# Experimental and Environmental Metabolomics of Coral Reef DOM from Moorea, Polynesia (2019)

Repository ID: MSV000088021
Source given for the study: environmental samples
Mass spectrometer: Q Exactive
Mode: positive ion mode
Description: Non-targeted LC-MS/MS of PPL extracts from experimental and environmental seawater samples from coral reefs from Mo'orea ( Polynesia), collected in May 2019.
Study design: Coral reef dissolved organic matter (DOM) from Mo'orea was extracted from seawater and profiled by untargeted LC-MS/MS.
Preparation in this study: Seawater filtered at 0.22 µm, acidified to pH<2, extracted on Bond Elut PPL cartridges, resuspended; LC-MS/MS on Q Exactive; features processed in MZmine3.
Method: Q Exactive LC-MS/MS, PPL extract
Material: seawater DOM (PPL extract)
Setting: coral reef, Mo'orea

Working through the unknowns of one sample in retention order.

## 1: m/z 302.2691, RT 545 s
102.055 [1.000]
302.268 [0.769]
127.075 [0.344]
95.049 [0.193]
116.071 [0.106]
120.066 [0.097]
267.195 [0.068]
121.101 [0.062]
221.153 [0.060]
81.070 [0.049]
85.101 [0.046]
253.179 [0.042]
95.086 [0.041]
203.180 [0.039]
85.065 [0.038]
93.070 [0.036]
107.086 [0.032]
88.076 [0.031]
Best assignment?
Likely CCCCCCCCCCCCCNC(C(=O)O)C(C)O or a close isomer (C17H35NO3, [M+H]+). (p = 0.78).
Possible structures for C17H35NO3 [M+H]+ (probability): CCCCCCCCCCCCCNC(C(=O)O)C(C)O 22% | not listed 78%
Fragment ions: 302.268 precursor | 127.075 C7H11O2+ | 121.101 C9H13+ | 120.066 C4H10NO3+ | 116.071 C5H10NO2+ | 102.055 C4H8NO2+ | 95.086 C7H11+ | 95.049 C6H7O+ | 85.101 C6H13+ | 81.070 C6H9+

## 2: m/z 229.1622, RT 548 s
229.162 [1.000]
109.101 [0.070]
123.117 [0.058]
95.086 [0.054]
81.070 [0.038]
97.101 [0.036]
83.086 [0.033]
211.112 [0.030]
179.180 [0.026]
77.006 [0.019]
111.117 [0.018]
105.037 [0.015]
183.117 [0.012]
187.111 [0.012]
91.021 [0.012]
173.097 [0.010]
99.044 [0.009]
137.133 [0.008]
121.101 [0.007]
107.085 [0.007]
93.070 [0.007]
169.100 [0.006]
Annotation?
Ion C13H25OS+, likely [M+H]+ of C13H24OS; structure open. (p = 0.89).
Fragment ions: 229.162 precursor | 179.180 C13H23+ loss of H2OS | 137.133 C10H17+ loss of C3H8OS | 123.117 C9H15+ | 121.101 C9H13+ | 111.117 C8H15+ | 109.101 C8H13+ | 107.085 C8H11+ | 105.037 C4H9OS+ | 97.101 C7H13+ | 95.086 C7H11+ | 93.070 C7H9+ | 91.021 C3H7OS+ | 83.086 C6H11+ | 81.070 C6H9+ | 77.006 C2H5OS+

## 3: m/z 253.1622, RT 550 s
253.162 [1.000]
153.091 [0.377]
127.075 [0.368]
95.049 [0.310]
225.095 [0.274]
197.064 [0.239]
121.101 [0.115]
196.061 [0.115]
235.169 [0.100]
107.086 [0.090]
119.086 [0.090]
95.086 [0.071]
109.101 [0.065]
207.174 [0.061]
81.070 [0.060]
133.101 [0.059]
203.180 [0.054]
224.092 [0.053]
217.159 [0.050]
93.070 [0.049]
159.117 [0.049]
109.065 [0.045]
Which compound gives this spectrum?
Tentative composition C15H25OS+. Another ion of the same compound would help confirm this.

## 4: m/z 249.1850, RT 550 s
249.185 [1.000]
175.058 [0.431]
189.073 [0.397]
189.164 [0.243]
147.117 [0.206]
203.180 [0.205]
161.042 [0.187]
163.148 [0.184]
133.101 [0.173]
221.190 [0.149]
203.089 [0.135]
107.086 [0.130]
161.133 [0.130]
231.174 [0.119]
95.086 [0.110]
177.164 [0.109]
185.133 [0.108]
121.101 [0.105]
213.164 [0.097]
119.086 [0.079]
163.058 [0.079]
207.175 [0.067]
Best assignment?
Composition C16H25O2+; not identified further. (p = 1.00).
Fragment ions: 249.185 precursor | 231.174 C16H23O+ loss of H2O | 221.190 C15H25O+ loss of CO | 213.164 C16H21+ loss of 2 H2O | 207.175 C14H23O+ loss of C2H2O | 203.180 C15H23+ loss of CH2O2 | 189.164 C14H21+ loss of C2H4O2 | 185.133 C14H17+ loss of C2H8O2 | 177.164 C13H21+ loss of C3H4O2 | 163.148 C12H19+ loss of C4H6O2 | 161.133 C12H17+ loss of C4H8O2 | 147.117 C11H15+ | 133.101 C10H13+ | 121.101 C9H13+ | 119.086 C9H11+ | 107.086 C8H11+ | 95.086 C7H11+

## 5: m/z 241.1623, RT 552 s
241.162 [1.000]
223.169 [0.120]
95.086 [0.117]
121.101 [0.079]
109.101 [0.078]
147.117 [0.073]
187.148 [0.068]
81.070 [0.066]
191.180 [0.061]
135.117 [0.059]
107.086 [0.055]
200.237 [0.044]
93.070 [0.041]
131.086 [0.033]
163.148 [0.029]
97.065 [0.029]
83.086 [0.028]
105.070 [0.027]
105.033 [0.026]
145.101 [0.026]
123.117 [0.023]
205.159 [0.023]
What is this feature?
Ion C14H25OS+, likely [M+H]+ of C14H24OS; structure open. (p = 0.80).
Fragment ions: 241.162 precursor | 205.159 C14H21O+ loss of H4S | 191.180 C14H23+ loss of H2OS | 187.148 C14H19+ loss of H6OS | 163.148 C12H19+ loss of C2H6OS | 147.117 C11H15+ loss of C3H10OS | 145.101 C11H13+ loss of C3H12OS | 135.117 C10H15+ | 131.086 C10H11+ | 123.117 C9H15+ | 121.101 C9H13+ | 109.101 C8H13+ | 107.086 C8H11+ | 105.070 C8H9+ | 97.065 C6H9O+ | 95.086 C7H11+ | 93.070 C7H9+ | 83.086 C6H11+ | 81.070 C6H9+

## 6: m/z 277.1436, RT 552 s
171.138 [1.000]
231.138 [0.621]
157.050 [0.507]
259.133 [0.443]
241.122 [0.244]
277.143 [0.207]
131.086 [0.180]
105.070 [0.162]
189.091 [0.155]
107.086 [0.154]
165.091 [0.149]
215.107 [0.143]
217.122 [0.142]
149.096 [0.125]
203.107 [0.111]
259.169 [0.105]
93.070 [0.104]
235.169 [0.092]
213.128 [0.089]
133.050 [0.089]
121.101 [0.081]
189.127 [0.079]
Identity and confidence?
Composition C16H21O4+; not identified further. (p = 1.00).
Fragment ions: 277.143 precursor | 259.133 C16H19O3+ loss of H2O | 241.122 C16H17O2+ loss of 2 H2O | 231.138 C15H19O2+ loss of CH2O2 | 217.122 C14H17O2+ loss of C2H4O2 | 215.107 C14H15O2+ loss of C2H6O2 | 213.128 C15H17O+ loss of CH2O2 + H2O | 203.107 C13H15O2+ loss of C3H6O2 | 189.127 C13H17O+ loss of C3H4O3 | 189.091 C12H13O2+ loss of C4H8O2 | 165.091 C10H13O2+ | 157.050 C7H9O4+ | 149.096 C10H13O+ | 133.050 C5H9O4+ | 131.086 C10H11+ | 121.101 C9H13+ | 107.086 C8H11+ | 105.070 C8H9+ | 93.070 C7H9+

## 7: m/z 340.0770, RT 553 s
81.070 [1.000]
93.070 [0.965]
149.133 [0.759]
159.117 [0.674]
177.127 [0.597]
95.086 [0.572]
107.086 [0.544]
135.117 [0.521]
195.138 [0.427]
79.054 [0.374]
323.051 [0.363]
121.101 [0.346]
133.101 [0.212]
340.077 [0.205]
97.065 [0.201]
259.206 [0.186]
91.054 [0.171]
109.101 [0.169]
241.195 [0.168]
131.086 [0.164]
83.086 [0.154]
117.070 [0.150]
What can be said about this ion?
Mass differences fit NH3 to 323.051. By mass alone: 135.117 C10H15+, 133.101 C10H13+, 131.086 C10H11+, 121.101 C9H13+, 117.070 C9H9+, 109.101 C8H13+, 107.086 C8H11+, 97.065 C6H9O+, 95.086 C7H11+, 93.070 C7H9+, 91.054 C7H7+, 83.086 C6H11+, 81.070 C6H9+, 79.054 C6H7+. Tentative formulas, best first: C16H19ClNO3S+ (score 0.37, explains 93%). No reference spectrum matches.

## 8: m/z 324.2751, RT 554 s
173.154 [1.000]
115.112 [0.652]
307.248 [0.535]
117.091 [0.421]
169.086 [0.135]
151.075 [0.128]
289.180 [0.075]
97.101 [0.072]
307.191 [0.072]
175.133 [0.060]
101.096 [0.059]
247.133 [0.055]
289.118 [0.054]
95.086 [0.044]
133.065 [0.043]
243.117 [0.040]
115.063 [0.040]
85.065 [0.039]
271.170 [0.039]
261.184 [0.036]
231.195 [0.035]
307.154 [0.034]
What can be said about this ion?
Mass differences fit NH3 to 307.248. By mass alone: 117.091 C6H13O2+, 115.112 C7H15O+, 101.096 C6H13O+, 97.101 C7H13+. No formula scored well. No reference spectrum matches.

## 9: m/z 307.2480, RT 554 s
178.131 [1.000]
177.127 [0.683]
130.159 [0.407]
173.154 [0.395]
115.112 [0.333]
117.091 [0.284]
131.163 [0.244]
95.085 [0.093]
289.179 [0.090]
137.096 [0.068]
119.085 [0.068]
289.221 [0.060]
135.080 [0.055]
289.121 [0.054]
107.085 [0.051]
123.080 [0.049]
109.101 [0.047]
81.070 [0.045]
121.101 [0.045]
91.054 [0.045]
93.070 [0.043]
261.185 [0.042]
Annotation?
Composition C16H35O5+; not identified further. A better scan would help confirm this. Some main peaks are unassigned, so the spectrum may be mixed.

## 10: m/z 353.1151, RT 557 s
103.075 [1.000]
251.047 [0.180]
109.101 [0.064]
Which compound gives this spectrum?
Ion C17H22O6P+, likely [M+H]+ of C17H21O6P; structure open. Likely class: Organic phosphoric acids and derivatives. (p = 0.74).
Possible structures for C17H21O6P [M+H]+ (probability): COCCOCCOP(=O)(Oc1ccccc1)Oc1ccccc1 (in silico) 18% | not listed 82%
Fragment ions: 251.047 C12H12O4P+ | 109.101 C8H13+ | 103.075 C5H11O2+

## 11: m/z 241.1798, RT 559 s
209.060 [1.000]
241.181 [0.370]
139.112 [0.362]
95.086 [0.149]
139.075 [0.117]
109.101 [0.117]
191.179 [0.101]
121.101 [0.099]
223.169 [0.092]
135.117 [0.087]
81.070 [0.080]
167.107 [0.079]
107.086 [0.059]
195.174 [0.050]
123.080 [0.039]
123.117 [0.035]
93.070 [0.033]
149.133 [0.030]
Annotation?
Ion C14H25O3+, likely [M+H]+ of C14H24O3; structure open.

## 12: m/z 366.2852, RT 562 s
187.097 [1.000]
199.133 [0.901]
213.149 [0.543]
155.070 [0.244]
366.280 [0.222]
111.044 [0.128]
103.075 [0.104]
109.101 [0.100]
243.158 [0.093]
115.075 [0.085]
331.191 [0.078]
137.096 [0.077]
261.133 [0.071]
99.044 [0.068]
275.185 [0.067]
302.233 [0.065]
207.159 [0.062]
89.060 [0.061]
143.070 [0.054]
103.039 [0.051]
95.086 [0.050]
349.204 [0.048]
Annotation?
Tentative composition C18H40NO6+. Another ion of the same compound would help confirm this. (p = 0.63).
Fragment ions: 302.233 C16H32NO4+ loss of C2H8O2 | 207.159 C10H23O4+ | 199.133 C11H19O3+ | 187.097 C9H15O4+ | 155.070 C8H11O3+ | 143.070 C7H11O3+ | 137.096 C9H13O+ | 115.075 C6H11O2+ | 111.044 C6H7O2+ | 109.101 C8H13+ | 103.075 C5H11O2+ | 103.039 C4H7O3+ | 99.044 C5H7O2+ | 95.086 C7H11+ | 89.060 C4H9O2+

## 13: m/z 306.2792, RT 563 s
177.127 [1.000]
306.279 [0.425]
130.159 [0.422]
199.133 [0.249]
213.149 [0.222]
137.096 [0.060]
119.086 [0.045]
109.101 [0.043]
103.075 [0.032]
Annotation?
Ion C20H36NO+, likely [M+H]+ of C20H35NO; structure open. (p = 0.83).
Possible structures for C20H35NO [M+H]+ (probability): 2-tert-butyl-6-[(dibutylamino)methyl]-4-methylphenol, CCCCN(CCCC)Cc1cc(C)cc(C(C)(C)C)c1O 10% | not listed 90%
Fragment ions: 306.279 precursor | 177.127 C12H17O+ | 137.096 C9H13O+ | 130.159 C8H20N+ | 119.086 C9H11+ | 109.101 C8H13+

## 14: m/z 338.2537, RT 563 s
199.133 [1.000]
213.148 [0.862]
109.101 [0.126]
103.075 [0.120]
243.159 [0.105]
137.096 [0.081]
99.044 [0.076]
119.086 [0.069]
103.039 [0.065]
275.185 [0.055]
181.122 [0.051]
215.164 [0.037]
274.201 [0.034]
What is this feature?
Ion C16H36NO6+, likely [M+NH4]+ of C16H32O6; structure open. Some main peaks are unassigned, so the spectrum may be mixed.

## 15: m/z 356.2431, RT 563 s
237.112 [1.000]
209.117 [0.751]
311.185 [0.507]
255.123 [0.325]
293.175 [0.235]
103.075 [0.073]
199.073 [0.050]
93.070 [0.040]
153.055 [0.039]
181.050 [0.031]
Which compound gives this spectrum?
Ion C19H34NO5+, likely [M+NH4]+ of C19H30O5; structure open. (p = 0.87).
Fragment ions: 311.185 C17H27O5+ loss of C2H7N | 293.175 C17H25O4+ loss of C2H9NO | 255.123 C13H19O5+ | 209.117 C12H17O3+ | 103.075 C5H11O2+ | 93.070 C7H9+

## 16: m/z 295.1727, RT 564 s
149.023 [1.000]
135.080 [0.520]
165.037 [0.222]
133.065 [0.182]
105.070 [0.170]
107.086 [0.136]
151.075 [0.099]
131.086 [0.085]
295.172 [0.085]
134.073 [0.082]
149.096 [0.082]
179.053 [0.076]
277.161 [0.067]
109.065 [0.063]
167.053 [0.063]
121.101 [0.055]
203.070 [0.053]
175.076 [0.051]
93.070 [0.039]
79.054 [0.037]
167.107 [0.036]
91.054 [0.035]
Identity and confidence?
Tentative composition C17H27O2S+. A better scan would help confirm this. (p = 0.78).
Fragment ions: 295.172 precursor | 179.053 C10H11OS+ | 175.076 C11H11O2+ | 167.053 C9H11OS+ | 165.037 C9H9OS+ | 151.075 C9H11O2+ | 149.096 C10H13O+ | 135.080 C9H11O+ | 133.065 C9H9O+ | 131.086 C10H11+ | 121.101 C9H13+ | 109.065 C7H9O+ | 107.086 C8H11+ | 105.070 C8H9+

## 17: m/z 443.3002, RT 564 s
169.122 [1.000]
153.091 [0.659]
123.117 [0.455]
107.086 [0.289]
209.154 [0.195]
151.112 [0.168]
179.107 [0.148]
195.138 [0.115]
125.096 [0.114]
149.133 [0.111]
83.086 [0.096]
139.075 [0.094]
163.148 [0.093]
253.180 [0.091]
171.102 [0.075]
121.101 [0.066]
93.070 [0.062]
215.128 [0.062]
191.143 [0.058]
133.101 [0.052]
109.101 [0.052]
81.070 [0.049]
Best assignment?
Ion C24H43O7+, likely [M+H]+ of C24H42O7; structure open. (p = 0.85).
Fragment ions: 253.180 C15H25O3+ | 215.128 C11H19O4+ | 209.154 C13H21O2+ | 195.138 C12H19O2+ | 191.143 C13H19O+ | 179.107 C11H15O2+ | 171.102 C9H15O3+ | 169.122 C10H17O2+ | 163.148 C12H19+ | 153.091 C9H13O2+ | 151.112 C10H15O+ | 149.133 C11H17+ | 139.075 C8H11O2+ | 133.101 C10H13+ | 125.096 C8H13O+ | 123.117 C9H15+ | 121.101 C9H13+ | 109.101 C8H13+ | 107.086 C8H11+ | 93.070 C7H9+ | 83.086 C6H11+ | 81.070 C6H9+

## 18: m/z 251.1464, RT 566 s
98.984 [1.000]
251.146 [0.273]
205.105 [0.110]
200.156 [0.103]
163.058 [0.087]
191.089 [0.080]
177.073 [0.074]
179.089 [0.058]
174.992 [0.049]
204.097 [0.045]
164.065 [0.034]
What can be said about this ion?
Tentative composition C15H23OS+. A better scan would help confirm this. Some main peaks are unassigned, so the spectrum may be mixed.

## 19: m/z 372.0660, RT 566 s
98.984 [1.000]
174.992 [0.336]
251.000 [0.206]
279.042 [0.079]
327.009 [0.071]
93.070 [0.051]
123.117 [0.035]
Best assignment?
Tentative composition C11H26Cl3NO4P+. (p = 0.54).
Fragment ions: 327.009 C9H19Cl3O4P+ loss of C2H7N | 93.070 C7H9+

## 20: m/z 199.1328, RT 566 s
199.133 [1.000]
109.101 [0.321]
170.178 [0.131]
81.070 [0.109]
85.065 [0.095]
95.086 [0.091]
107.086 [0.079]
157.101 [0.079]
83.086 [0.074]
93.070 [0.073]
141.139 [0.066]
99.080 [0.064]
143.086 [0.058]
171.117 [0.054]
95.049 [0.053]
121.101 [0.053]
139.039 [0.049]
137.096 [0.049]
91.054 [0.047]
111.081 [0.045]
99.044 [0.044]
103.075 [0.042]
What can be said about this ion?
Ion C11H19O3+, likely [M+H]+ of C11H18O3; structure open. (p = 0.86).
Fragment ions: 199.133 precursor | 137.096 C9H13O+ loss of C2H6O2 | 121.101 C9H13+ loss of C2H6O3 | 111.081 C7H11O+ loss of C4H8O2 | 109.101 C8H13+ loss of C3H6O3 | 107.086 C8H11+ loss of C3H8O3 | 103.075 C5H11O2+ loss of C6H8O | 99.080 C6H11O+ | 99.044 C5H7O2+ | 95.086 C7H11+ | 95.049 C6H7O+ | 93.070 C7H9+ | 91.054 C7H7+ | 85.065 C5H9O+ | 83.086 C6H11+ | 81.070 C6H9+

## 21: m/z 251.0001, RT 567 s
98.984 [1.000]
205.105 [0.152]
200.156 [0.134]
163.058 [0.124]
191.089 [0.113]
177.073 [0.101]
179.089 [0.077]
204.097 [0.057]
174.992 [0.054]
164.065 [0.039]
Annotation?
[M+H]+ of C6H13Cl2O4P; best candidate, uncertain: Bis-(1-chloro-2-propyl) phosphate, CC(CCl)OP(=O)(O)OC(C)CCl. Likely class: Organic phosphoric acids and derivatives. (p = 0.50).
Possible structures for C6H13Cl2O4P [M+H]+ (probability): Bis-(1-chloro-2-propyl) phosphate, CC(CCl)OP(=O)(O)OC(C)CCl 50% | bis(2-chloropropyl) hydrogen phosphate, CC(Cl)COP(=O)(O)OCC(C)Cl 4% | not listed 46%

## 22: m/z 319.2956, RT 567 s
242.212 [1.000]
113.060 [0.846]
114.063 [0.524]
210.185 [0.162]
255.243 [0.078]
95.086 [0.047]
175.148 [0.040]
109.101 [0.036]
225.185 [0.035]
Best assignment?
Tentative composition C17H39N2O3+. Another ion of the same compound would help confirm this. (p = 0.86).
Fragment ions: 255.243 C15H31N2O+ loss of C2H8O2 | 242.212 C14H28NO2+ loss of C3H11NO | 113.060 C6H9O2+ | 95.086 C7H11+
